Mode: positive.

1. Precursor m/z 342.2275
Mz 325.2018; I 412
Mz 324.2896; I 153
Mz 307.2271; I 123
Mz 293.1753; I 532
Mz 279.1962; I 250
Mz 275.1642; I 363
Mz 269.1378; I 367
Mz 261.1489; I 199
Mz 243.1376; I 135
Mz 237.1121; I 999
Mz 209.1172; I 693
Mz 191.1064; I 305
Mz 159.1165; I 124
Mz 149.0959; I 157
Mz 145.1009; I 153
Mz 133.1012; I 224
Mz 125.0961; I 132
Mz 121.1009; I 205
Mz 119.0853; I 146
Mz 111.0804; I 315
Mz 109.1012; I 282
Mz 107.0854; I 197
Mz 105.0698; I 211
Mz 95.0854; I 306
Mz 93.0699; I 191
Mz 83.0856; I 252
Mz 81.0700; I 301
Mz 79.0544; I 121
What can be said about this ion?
Ion C18H32NO5+, likely [M+NH4]+ of C18H28O5; structure open. RT = 10.1 min.
Peak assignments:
79.0544: C6H7+
81.0700: C6H9+
83.0856: C6H11+
93.0699: C7H9+
95.0854: C7H11+
105.0698: C8H9+
107.0854: C8H11+
109.1012: C8H13+
111.0804: C7H11O+
119.0853: C9H11+
121.1009: C9H13+
125.0961: C8H13O+
133.1012: C10H13+
145.1009: C11H13+
149.0959: C10H13O+
159.1165: C12H15+
209.1172: C12H17O3+
243.1376: C16H19O2+ (loss of C2H13NO3)
261.1489: C16H21O3+ (loss of C2H11NO2)
269.1378: C14H21O5+ (loss of C4H11N)
275.1642: C17H23O3+ (loss of CH9NO2)
279.1962: C17H27O3+ (loss of CH5NO2)
293.1753: C17H25O4+ (loss of CH7NO)
325.2018: C18H29O5+ (loss of NH3)

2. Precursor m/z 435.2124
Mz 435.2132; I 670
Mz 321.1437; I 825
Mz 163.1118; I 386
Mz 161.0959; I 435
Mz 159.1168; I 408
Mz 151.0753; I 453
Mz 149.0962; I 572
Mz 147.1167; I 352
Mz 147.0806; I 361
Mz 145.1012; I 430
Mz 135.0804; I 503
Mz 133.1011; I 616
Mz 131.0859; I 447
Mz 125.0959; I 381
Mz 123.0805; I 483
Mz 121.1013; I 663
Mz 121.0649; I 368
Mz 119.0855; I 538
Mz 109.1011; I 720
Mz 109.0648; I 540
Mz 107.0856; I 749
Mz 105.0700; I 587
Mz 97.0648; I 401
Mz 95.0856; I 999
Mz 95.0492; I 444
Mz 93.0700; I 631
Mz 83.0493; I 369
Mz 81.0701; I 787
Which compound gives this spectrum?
Ion C18H37NaO8P+, likely [M+Na]+ of C18H37O8P; structure open. Likely class: Organic phosphoric acids and derivatives. A better scan would help confirm this. RT = 10.2 min.
Peak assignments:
81.0701: C6H9+
83.0493: C5H7O+
93.0700: C7H9+
95.0492: C6H7O+
95.0856: C7H11+
97.0648: C6H9O+
105.0700: C8H9+
107.0856: C8H11+
109.0648: C7H9O+
109.1011: C8H13+
119.0855: C9H11+
121.0649: C8H9O+
121.1013: C9H13+
123.0805: C8H11O+
125.0959: C8H13O+
131.0859: C10H11+
133.1011: C10H13+
135.0804: C9H11O+
145.1012: C11H13+
147.0806: C10H11O+
147.1167: C11H15+
149.0962: C10H13O+
151.0753: C9H11O2+
159.1168: C12H15+
161.0959: C11H13O+
163.1118: C11H15O+
321.1437: C12H27NaO6P+
435.2132: C18H37NaO8P+ precursor
Structure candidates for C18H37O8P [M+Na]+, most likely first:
10% bis(2-butoxyethyl) 2-(4-oxobutoxy)ethyl phosphate, CCCCOCCOP(=O)(OCCOCCCC)OCCOCCCC=O
7% CCCCOCCOP(=O)(OCCOCCCC)OCCOC(=O)CCC (in silico)
83% not listed

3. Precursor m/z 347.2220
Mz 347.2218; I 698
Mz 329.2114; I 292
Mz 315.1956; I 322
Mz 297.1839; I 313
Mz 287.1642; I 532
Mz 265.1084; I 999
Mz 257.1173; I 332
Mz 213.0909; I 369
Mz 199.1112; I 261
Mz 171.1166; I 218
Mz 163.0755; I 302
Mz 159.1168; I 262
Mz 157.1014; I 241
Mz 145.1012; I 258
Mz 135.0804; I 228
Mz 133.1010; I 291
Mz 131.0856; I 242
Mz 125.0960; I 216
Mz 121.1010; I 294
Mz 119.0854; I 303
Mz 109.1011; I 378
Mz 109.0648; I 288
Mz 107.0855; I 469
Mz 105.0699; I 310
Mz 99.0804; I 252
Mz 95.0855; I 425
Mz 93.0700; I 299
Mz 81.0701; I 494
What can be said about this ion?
Ion C21H31O4+, likely [M+H]+ of C21H30O4; structure open. RT = 10.2 min.
Peak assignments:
81.0701: C6H9+
93.0700: C7H9+
95.0855: C7H11+
99.0804: C6H11O+
105.0699: C8H9+
107.0855: C8H11+
109.0648: C7H9O+
109.1011: C8H13+
119.0854: C9H11+
121.1010: C9H13+
125.0960: C8H13O+
131.0856: C10H11+
133.1010: C10H13+
135.0804: C9H11O+
145.1012: C11H13+
157.1014: C12H13+
159.1168: C12H15+
163.0755: C10H11O2+
171.1166: C13H15+
199.1112: C14H15O+
287.1642: C18H23O3+ (loss of C3H8O)
297.1839: C20H25O2+ (loss of CH6O2)
315.1956: C20H27O3+ (loss of CH4O)
329.2114: C21H29O3+ (loss of H2O)
347.2218: C21H31O4+ precursor

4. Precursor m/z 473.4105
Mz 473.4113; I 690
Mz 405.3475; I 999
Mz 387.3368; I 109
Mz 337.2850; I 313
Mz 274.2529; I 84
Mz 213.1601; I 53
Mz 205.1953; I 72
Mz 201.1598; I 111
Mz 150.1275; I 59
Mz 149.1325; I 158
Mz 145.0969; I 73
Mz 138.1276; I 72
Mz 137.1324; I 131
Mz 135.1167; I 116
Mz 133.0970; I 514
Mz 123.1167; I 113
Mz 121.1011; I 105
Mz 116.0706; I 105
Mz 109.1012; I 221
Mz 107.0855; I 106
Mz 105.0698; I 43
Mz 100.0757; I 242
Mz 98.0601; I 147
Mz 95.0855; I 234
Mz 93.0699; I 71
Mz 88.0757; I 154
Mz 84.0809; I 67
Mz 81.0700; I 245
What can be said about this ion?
Ion C30H53N2O2+, likely [M+H]+ of C30H52N2O2; structure open. RT = 10.2 min.
Peak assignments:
81.0700: C6H9+
84.0809: C5H10N+
88.0757: C4H10NO+
93.0699: C7H9+
95.0855: C7H11+
98.0601: C5H8NO+
100.0757: C5H10NO+
105.0698: C8H9+
107.0855: C8H11+
109.1012: C8H13+
116.0706: C5H10NO2+
121.1011: C9H13+
123.1167: C9H15+
133.0970: C5H13N2O2+
135.1167: C10H15+
137.1324: C10H17+
138.1276: C9H16N+
145.0969: C6H13N2O2+
149.1325: C11H17+
150.1275: C10H16N+
201.1598: C10H21N2O2+
205.1953: C15H25+
213.1601: C11H21N2O2+
274.2529: C19H32N+
337.2850: C20H37N2O2+
387.3368: C25H43N2O+ (loss of C5H10O)
405.3475: C25H45N2O2+ (loss of C5H8)
473.4113: C30H53N2O2+ precursor

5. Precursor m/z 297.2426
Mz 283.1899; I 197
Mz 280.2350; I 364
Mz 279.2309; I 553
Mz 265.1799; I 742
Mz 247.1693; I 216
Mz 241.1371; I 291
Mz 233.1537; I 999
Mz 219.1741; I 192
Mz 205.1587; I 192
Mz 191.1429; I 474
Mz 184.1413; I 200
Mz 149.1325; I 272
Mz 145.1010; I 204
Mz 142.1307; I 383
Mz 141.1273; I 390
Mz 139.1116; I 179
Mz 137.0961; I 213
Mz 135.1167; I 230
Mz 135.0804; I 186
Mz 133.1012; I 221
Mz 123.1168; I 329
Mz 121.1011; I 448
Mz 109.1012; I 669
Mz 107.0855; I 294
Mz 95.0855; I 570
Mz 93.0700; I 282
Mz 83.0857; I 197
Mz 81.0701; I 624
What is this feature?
Ion formula C18H33O3+; adduct and structure open. RT = 10.3 min.
Peak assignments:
81.0701: C6H9+
83.0857: C6H11+
93.0700: C7H9+
95.0855: C7H11+
107.0855: C8H11+
109.1012: C8H13+
121.1011: C9H13+
123.1168: C9H15+
133.1012: C10H13+
135.0804: C9H11O+
135.1167: C10H15+
137.0961: C9H13O+
139.1116: C9H15O+
141.1273: C9H17O+
145.1010: C11H13+
149.1325: C11H17+
219.1741: C15H23O+ (loss of C3H10O2)
279.2309: C18H31O2+ (loss of H2O)

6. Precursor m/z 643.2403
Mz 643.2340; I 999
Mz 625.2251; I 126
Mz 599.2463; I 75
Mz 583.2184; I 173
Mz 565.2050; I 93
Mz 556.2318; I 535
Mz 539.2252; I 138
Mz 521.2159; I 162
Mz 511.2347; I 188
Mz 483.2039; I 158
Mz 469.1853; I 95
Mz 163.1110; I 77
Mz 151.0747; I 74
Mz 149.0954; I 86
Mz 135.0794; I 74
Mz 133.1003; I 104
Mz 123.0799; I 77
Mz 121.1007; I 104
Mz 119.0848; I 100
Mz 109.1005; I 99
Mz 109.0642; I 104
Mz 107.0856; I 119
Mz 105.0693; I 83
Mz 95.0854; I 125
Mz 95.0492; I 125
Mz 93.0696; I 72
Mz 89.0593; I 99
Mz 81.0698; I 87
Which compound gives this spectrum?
Neutral losses: C2H4O2 to 583.2184. By mass alone: 121.1007 C9H13+, 107.0856 C8H11+, 105.0693 C8H9+, 95.0854 C7H11+, 95.0492 C6H7O+, 93.0696 C7H9+, 89.0593 C4H9O2+, 81.0698 C6H9+. Often a marker: 89.0593 (polyethylene glycol unit); isomers are possible. RT = 10.3 min

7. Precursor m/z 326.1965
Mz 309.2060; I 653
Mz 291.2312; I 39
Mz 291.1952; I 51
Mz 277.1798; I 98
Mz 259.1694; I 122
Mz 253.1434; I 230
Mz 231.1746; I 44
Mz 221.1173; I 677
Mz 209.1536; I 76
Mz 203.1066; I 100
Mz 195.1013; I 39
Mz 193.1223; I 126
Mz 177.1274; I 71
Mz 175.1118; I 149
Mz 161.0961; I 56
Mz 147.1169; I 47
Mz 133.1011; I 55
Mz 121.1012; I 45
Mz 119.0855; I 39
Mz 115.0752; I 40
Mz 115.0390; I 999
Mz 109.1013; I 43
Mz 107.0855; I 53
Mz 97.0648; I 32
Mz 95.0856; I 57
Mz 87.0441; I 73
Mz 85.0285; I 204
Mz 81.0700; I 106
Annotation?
Best ion formula, uncertain: C17H28NO5+. RT = 10.3 min.
Peak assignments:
81.0700: C6H9+
85.0285: C4H5O2+
87.0441: C4H7O2+
95.0856: C7H11+
107.0855: C8H11+
109.1013: C8H13+
115.0390: C5H7O3+
115.0752: C6H11O2+
121.1012: C9H13+
133.1011: C10H13+
147.1169: C11H15+
161.0961: C11H13O+
175.1118: C12H15O+
177.1274: C12H17O+
193.1223: C12H17O2+
209.1536: C13H21O2+
221.1173: C13H17O3+
231.1746: C16H23O+ (loss of CH5NO4)
253.1434: C14H21O4+ (loss of C3H7NO)

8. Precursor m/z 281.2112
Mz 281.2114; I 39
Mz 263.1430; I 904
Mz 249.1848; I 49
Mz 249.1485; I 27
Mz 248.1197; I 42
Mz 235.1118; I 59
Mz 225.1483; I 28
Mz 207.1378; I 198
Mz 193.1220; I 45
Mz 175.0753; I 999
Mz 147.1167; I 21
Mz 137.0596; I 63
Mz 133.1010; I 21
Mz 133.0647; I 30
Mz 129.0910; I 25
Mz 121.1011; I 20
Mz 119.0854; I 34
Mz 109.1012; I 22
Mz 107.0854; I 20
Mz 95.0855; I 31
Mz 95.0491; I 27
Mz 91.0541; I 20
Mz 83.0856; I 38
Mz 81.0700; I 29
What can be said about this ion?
Best ion formula, uncertain: C17H29O3+. A better scan would help confirm this. Some main peaks are unassigned, so the spectrum may be mixed. RT = 10.3 min

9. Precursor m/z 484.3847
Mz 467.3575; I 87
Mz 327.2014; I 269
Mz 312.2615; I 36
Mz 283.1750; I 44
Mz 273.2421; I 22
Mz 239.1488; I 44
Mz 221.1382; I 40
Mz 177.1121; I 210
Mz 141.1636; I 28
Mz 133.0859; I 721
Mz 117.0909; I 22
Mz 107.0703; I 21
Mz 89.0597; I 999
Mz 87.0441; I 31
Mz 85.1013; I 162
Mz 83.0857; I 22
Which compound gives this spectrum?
[M+NH4]+ of C24H50O8; a weak lead is CCCCCCCCCCOCCOCCOCCOCCOCCOCCOCCO or something close to it. RT = 10.3 min.
Peak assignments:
85.1013: C6H13+
89.0597: C4H9O2+
133.0859: C6H13O3+
177.1121: C8H17O4+
221.1382: C10H21O5+
239.1488: C10H23O6+
283.1750: C12H27O7+
327.2014: C14H31O8+
467.3575: C24H51O8+ (loss of NH3)
Structure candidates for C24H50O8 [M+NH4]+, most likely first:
65% CCCCCCCCCCOCCOCCOCCOCCOCCOCCOCCO
35% not listed

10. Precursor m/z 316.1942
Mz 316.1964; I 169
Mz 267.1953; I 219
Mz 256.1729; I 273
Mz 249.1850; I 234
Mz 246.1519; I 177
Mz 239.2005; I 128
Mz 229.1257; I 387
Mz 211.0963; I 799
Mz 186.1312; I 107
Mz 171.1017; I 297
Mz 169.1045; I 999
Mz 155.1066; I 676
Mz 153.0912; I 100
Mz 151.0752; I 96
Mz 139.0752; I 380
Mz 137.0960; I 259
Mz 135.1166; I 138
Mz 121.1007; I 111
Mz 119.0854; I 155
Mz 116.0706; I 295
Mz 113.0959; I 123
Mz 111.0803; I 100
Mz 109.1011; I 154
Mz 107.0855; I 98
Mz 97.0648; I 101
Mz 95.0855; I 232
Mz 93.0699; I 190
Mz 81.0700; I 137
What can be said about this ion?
Best ion formula, uncertain: C16H30NO3S+. RT = 10.3 min.
Peak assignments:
81.0700: C6H9+
93.0699: C7H9+
95.0855: C7H11+
97.0648: C6H9O+
107.0855: C8H11+
109.1011: C8H13+
111.0803: C7H11O+
113.0959: C7H13O+
116.0706: C5H10NO2+
119.0854: C9H11+
121.1007: C9H13+
135.1166: C10H15+
137.0960: C9H13O+
139.0752: C8H11O2+
151.0752: C9H11O2+
153.0912: C9H13O2+
155.1066: C9H15O2+
169.1045: C10H17S+
171.1017: C9H15O3+
186.1312: C10H20NS+
229.1257: C12H21O2S+ (loss of C4H9NO)
239.2005: C15H27O2+ (loss of CH3NOS)
246.1519: C12H24NO2S+ (loss of C4H6O)
249.1850: C16H25O2+ (loss of H5NOS)
256.1729: C14H26NOS+ (loss of C2H4O2)
267.1953: C16H27O3+ (loss of H3NS)
316.1964: C16H30NO3S+ precursor

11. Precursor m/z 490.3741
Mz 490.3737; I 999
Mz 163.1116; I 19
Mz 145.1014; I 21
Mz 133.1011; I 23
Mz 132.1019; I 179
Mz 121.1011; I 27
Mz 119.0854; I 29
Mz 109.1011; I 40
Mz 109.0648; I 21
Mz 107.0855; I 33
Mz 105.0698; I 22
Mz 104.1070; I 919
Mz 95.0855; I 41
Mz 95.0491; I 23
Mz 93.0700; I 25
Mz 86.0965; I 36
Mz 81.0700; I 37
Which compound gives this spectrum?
[M+H]+ of C26H51NO7; a weak lead is LDGCC 16:0, CCCCCCCCCCCCCCCC(=O)OCC(O)COC(OCC[N+](C)(C)C)C(=O)[O-] or something close to it. RT = 10.3 min.
Peak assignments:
81.0700: C6H9+
95.0855: C7H11+
104.1070: C5H14NO+
109.1011: C8H13+
132.1019: C6H14NO2+
490.3737: C26H52NO7+ precursor
Structure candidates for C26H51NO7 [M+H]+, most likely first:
69% LDGCC 16:0, CCCCCCCCCCCCCCCC(=O)OCC(O)COC(OCC[N+](C)(C)C)C(=O)[O-]
31% not listed

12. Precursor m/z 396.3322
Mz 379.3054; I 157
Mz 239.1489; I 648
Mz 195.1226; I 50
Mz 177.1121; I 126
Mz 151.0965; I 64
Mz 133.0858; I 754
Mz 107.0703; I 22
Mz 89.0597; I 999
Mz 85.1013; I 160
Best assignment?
[M+NH4]+ of C20H42O6; a weak lead is 2-[2-[2-[2-(2-decoxyethoxy)ethoxy]ethoxy]ethoxy]ethanol, CCCCCCCCCCOCCOCCOCCOCCOCCO or something close to it. RT = 10.4 min.
Peak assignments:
85.1013: C6H13+
89.0597: C4H9O2+
133.0858: C6H13O3+
151.0965: C6H15O4+
177.1121: C8H17O4+
195.1226: C8H19O5+
239.1489: C10H23O6+
379.3054: C20H43O6+ (loss of NH3)
Structure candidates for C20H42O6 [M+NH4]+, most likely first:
50% 2-[2-[2-[2-(2-decoxyethoxy)ethoxy]ethoxy]ethoxy]ethanol, CCCCCCCCCCOCCOCCOCCOCCOCCO
6% CCCCC(C)CCCCOCCOCCOCCOCCOCCO
5% CCCCCCC(C)CCOCCOCCOCCOCCOCCO
4% CC(C)CCCCCCCOCCOCCOCCOCCOCCO
4% CCCCCC(C)CCCOCCOCCOCCOCCOCCO
31% not listed

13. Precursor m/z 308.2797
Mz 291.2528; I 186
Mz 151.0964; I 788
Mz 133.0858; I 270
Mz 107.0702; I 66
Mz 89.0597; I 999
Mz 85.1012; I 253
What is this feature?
[M+NH4]+ of C16H34O4; a weak lead is 2-[2-(2-decoxyethoxy)ethoxy]ethanol, CCCCCCCCCCOCCOCCOCCO or something close to it. Likely class: Organooxygen compounds. RT = 10.4 min.
Peak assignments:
85.1012: C6H13+
107.0702: C4H11O3+
151.0964: C6H15O4+
291.2528: C16H35O4+ (loss of NH3)
Structure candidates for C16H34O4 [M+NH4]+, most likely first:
56% 2-[2-(2-decoxyethoxy)ethoxy]ethanol, CCCCCCCCCCOCCOCCOCCO
11% 2-[2-[2-(8-methylnonoxy)ethoxy]ethoxy]ethanol, CC(C)CCCCCCCOCCOCCOCCO
33% not listed

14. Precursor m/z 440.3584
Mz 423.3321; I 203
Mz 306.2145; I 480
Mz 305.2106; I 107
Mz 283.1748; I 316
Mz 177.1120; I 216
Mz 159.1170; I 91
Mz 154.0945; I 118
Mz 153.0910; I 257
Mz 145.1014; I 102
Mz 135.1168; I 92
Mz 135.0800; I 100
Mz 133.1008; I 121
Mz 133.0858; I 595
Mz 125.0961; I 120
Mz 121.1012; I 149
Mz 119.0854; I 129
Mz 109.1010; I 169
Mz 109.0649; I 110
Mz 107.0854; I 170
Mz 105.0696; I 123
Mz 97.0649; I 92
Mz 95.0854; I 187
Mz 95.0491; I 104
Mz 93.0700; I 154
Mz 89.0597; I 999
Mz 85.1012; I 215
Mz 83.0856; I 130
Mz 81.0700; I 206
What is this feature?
[M+NH4]+ of C22H46O7; a weak lead is CCCCCCCCCCOCCOCCOCCOCCOCCOCCO or something close to it. Likely class: Organooxygen compounds. RT = 10.4 min.
Peak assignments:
81.0700: C6H9+
83.0856: C6H11+
85.1012: C6H13+
89.0597: C4H9O2+
93.0700: C7H9+
95.0491: C6H7O+
95.0854: C7H11+
97.0649: C6H9O+
105.0696: C8H9+
107.0854: C8H11+
109.0649: C7H9O+
109.1010: C8H13+
119.0854: C9H11+
121.1012: C9H13+
125.0961: C8H13O+
133.0858: C6H13O3+
133.1008: C10H13+
135.0800: C9H11O+
135.1168: C10H15+
145.1014: C11H13+
153.0910: C9H13O2+
159.1170: C12H15+
177.1120: C8H17O4+
283.1748: C12H27O7+
423.3321: C22H47O7+ (loss of NH3)
Structure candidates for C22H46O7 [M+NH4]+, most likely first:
44% CCCCCCCCCCOCCOCCOCCOCCOCCOCCO
5% CC(C)CCCCCCCOCCOCCOCCOCCOCCOCCO
51% not listed

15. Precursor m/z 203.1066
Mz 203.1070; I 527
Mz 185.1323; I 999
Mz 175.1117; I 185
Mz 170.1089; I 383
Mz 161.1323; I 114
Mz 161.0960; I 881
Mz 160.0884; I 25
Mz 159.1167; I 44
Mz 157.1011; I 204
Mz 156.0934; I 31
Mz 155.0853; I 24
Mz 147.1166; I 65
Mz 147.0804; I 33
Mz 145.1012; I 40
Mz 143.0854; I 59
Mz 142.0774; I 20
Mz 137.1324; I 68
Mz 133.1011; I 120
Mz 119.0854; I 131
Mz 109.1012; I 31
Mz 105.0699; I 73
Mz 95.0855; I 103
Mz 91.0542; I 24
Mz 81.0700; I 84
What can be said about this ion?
Ion formula C13H15O2+; adduct and structure open. RT = 10.4 min.
Peak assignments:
81.0700: C6H9+
95.0855: C7H11+
105.0699: C8H9+ (loss of C5H6O2)
119.0854: C9H11+ (loss of C4H4O2)
133.1011: C10H13+ (loss of C3H2O2)
143.0854: C11H11+ (loss of C2H4O2)
145.1012: C11H13+ (loss of C2H2O2)
147.1166: C11H15+ (loss of C2O2)
157.1011: C12H13+ (loss of CH2O2)
159.1167: C12H15+ (loss of CO2)
161.0960: C11H13O+ (loss of C2H2O)
175.1117: C12H15O+ (loss of CO)
203.1070: C13H15O2+ precursor

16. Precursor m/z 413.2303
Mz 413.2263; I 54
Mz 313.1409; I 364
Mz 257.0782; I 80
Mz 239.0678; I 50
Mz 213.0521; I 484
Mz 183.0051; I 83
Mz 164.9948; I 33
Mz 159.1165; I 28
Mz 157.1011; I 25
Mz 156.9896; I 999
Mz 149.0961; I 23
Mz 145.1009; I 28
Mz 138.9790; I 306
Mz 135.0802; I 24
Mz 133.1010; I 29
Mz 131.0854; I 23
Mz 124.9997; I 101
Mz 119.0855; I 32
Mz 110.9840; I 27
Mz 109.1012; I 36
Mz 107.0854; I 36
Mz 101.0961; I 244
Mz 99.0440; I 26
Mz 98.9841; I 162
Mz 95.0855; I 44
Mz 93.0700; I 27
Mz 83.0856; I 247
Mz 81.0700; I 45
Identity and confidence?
Ion C23H34NaO5+, likely [M+Na]+ of C23H34O5; structure open. Another ion of the same compound would help confirm this. RT = 10.4 min.
Peak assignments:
81.0700: C6H9+
83.0856: C6H11+
95.0855: C7H11+
101.0961: C6H13O+
213.0521: C11H10NaO3+
239.0678: C13H12NaO3+
257.0782: C13H14NaO4+
313.1409: C17H22NaO4+
413.2263: C23H34NaO5+ precursor

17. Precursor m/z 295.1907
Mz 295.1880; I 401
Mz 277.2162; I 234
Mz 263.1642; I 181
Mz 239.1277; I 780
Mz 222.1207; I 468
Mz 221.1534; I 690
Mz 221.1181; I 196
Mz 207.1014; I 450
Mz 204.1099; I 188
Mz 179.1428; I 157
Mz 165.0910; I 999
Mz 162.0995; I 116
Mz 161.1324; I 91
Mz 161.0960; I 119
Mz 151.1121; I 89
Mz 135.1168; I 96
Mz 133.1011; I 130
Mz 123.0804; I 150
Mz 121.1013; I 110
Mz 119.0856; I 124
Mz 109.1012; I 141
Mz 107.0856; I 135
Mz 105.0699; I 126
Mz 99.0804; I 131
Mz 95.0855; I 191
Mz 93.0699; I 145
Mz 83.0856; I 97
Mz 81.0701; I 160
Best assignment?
Ion C17H27O4+, likely [M+H]+ of C17H26O4; structure open. RT = 10.4 min.
Peak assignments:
81.0701: C6H9+
83.0856: C6H11+
93.0699: C7H9+
95.0855: C7H11+
99.0804: C6H11O+
105.0699: C8H9+
107.0856: C8H11+
109.1012: C8H13+
119.0856: C9H11+
121.1013: C9H13+
123.0804: C8H11O+
133.1011: C10H13+
135.1168: C10H15+
151.1121: C10H15O+
161.0960: C11H13O+
161.1324: C12H17+
165.0910: C10H13O2+
179.1428: C12H19O+
207.1014: C12H15O3+ (loss of C5H12O)
221.1181: C13H17O3+ (loss of C4H10O)
221.1534: C14H21O2+ (loss of C3H6O2)
239.1277: C13H19O4+ (loss of C4H8)
263.1642: C16H23O3+ (loss of CH4O)
295.1880: C17H27O4+ precursor

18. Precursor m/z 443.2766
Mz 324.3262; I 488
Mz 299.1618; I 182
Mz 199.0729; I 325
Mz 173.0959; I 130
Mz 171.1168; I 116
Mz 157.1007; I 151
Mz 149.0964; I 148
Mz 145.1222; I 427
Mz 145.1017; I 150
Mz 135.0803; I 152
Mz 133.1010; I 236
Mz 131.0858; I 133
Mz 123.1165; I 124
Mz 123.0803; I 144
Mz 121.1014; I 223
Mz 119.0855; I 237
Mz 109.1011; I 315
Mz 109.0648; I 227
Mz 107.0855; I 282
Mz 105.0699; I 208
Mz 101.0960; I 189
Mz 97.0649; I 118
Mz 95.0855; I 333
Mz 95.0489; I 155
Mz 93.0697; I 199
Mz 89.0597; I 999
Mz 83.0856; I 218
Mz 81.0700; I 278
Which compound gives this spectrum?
Ion C25H40NaO5+, likely [M+Na]+ of C25H40O5; structure open. RT = 10.4 min.
Peak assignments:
81.0700: C6H9+
83.0856: C6H11+
93.0697: C7H9+
95.0489: C6H7O+
95.0855: C7H11+
97.0649: C6H9O+
101.0960: C6H13O+
105.0699: C8H9+
107.0855: C8H11+
109.0648: C7H9O+
109.1011: C8H13+
119.0855: C9H11+
121.1014: C9H13+
123.0803: C8H11O+
123.1165: C9H15+
131.0858: C10H11+
133.1010: C10H13+
135.0803: C9H11O+
145.1017: C11H13+
145.1222: C8H17O2+
149.0964: C10H13O+
157.1007: C12H13+
171.1168: C13H15+
173.0959: C12H13O+
199.0729: C11H12NaO2+
299.1618: C17H24NaO3+

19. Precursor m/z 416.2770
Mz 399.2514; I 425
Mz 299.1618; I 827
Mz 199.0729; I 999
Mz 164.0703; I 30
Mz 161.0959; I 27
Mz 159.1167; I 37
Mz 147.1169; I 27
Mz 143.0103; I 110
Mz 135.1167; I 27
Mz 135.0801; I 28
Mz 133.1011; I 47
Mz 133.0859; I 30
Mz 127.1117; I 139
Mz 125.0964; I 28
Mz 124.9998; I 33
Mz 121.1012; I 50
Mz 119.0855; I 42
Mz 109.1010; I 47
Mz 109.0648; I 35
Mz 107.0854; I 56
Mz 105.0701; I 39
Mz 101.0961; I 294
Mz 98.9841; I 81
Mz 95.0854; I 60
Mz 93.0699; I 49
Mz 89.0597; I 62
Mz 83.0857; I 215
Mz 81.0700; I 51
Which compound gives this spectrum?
[M+NH4]+ of C18H39O7P; probably Tri(butoxyethyl)phosphate, CCCCOCCOP(=O)(OCCOCCCC)OCCOCCCC or a near isomer. RT = 10.4 min.
Peak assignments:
81.0700: C6H9+
83.0857: C6H11+
89.0597: C4H9O2+
93.0699: C7H9+
95.0854: C7H11+
98.9841: H4O4P+
101.0961: C6H13O+
107.0854: C8H11+
109.1010: C8H13+
119.0855: C9H11+
121.1012: C9H13+
127.1117: C8H15O+
133.1011: C10H13+
143.0103: C2H8O5P+
199.0729: C6H16O5P+
299.1618: C12H28O6P+
399.2514: C18H40O7P+ (loss of NH3)
Structure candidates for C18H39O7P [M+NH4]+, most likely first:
41% Tri(butoxyethyl)phosphate, CCCCOCCOP(=O)(OCCOCCCC)OCCOCCCC
5% tris[2-(2-methylpropoxy)ethyl] phosphate, CC(C)COCCOP(=O)(OCCOCC(C)C)OCCOCC(C)C
54% not listed

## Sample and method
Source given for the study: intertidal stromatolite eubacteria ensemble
MS platform: Q Exactive
Run details: method: C18 reverse phase, positive ESI, Q Exactive; material: pool water (dissolved organic matter); site: S9; setting: marine water
Data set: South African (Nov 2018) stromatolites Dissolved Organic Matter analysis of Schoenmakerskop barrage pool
